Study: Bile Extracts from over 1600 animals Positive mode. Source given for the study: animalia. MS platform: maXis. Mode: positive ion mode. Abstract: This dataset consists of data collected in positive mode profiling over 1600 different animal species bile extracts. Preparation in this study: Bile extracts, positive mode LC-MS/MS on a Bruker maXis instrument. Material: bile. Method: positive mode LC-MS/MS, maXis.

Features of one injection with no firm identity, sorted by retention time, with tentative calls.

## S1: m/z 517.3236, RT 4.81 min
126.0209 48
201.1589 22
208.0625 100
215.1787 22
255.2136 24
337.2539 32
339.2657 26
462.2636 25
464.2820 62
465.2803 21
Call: No formula scored well. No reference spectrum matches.

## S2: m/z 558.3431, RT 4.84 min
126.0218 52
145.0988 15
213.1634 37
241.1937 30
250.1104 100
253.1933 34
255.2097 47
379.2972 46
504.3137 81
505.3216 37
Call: Tentatively CC(CCCC(C)C1CCC2C3C(O)CC4CC(O)CCC4(C)C3CC(O)C12C)C(=O)NCCS(=O)(=O)O or a related isomer (C29H51NO7S, [M+H]+). Likely class: Steroids and steroid derivatives. (p = 0.51).
Structure candidates for C29H51NO7S [M+H]+, most likely first: CC(CCCC(C)C1CCC2C3C(O)CC4CC(O)CCC4(C)C3CC(O)C12C)C(=O)NCCS(=O)(=O)O: 0.27; CC(CCCC(C)C1C(O)CC2C3C(O)CC4CC(O)CCC4(C)C3CCC21C)C(=O)NCCS(=O)(=O)O (in silico): 0.06; CC(CCCC(C)C1CCC2C3C(O)CC4CC(O)CC(O)C4(C)C3CCC12C)C(=O)NCCS(=O)(=O)O: 0.05; not listed: 0.62
Assigned peaks: 126.0218 C2H8NO3S+; 213.1634 C16H21+; 241.1937 C18H25+; 250.1104 C10H20NO4S+; 253.1933 C19H25+; 255.2097 C19H27+; 379.2972 C27H39O+; 504.3137 C29H46NO4S+ loss of 3 H2O

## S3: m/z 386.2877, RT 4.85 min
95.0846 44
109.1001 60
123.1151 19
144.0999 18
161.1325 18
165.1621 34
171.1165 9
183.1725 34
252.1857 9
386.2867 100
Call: A weak lead: CAR 14:1;O, C21H39NO5, [M+H]+. (p = 0.53).
Assigned peaks: 95.0846 C7H11+; 109.1001 C8H13+; 123.1151 C9H15+; 144.0999 C7H14NO2+; 161.1325 C12H17+; 165.1621 C12H21+; 171.1165 C13H15+; 183.1725 C12H23O+; 386.2867 C21H40NO5+ precursor

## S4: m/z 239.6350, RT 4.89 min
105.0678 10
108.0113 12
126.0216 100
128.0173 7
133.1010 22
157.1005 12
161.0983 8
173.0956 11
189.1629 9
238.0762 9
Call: No formula scored well. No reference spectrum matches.

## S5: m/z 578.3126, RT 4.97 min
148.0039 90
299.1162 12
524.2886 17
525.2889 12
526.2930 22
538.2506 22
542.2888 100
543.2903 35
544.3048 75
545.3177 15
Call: Tentative composition C29H49NNaO7S+. Likely class: Steroids and steroid derivatives. (p = 0.82).
Assigned peaks: 148.0039 C2H7NNaO3S+; 299.1162 C11H23O7S+; 525.2889 C28H45O7S+ loss of CH4NNa

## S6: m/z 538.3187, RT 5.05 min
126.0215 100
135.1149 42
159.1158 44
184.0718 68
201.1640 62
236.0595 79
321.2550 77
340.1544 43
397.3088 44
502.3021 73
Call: Candidate ion formulas, none certain: C29H48NO6S+, score 0.42. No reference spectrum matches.

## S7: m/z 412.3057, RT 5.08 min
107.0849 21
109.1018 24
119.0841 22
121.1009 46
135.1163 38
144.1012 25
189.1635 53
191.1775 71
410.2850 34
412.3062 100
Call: Tentative composition C23H42NO5+. (p = 0.77).
Assigned peaks: 107.0849 C8H11+; 109.1018 C8H13+; 119.0841 C9H11+; 121.1009 C9H13+; 135.1163 C10H15+; 144.1012 C7H14NO2+; 189.1635 C14H21+; 191.1775 C14H23+; 412.3062 C23H42NO5+ precursor

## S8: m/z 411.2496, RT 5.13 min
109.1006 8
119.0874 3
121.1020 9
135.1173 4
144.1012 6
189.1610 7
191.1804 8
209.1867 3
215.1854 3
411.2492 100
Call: Tentative composition C24H36NaO4+. This ion alone may not settle the call. (p = 0.88).
Assigned peaks: 109.1006 C8H13+; 121.1020 C9H13+; 135.1173 C10H15+; 191.1804 C14H23+; 209.1867 C12H26NaO+; 411.2492 C24H36NaO4+ precursor
